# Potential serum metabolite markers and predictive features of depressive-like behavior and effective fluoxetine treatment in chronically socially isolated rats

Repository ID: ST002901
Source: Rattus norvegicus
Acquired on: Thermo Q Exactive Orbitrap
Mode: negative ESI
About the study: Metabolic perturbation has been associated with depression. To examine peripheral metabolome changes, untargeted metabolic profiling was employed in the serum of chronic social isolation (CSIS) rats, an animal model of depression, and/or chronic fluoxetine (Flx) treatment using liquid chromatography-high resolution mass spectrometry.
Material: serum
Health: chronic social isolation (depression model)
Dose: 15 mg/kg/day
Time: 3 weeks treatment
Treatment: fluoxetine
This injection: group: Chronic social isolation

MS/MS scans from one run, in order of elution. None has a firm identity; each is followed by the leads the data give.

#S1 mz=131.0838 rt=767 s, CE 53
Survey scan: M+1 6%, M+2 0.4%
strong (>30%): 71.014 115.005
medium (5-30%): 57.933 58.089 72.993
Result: No formula scored well. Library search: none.

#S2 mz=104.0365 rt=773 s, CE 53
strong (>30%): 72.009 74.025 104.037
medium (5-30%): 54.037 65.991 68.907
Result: No formula scored well. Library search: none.

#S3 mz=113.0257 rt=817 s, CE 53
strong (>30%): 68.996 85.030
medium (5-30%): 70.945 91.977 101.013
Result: Mass differences fit CO to 85.030. No formula scored well. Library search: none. The spectrum may be mixed.
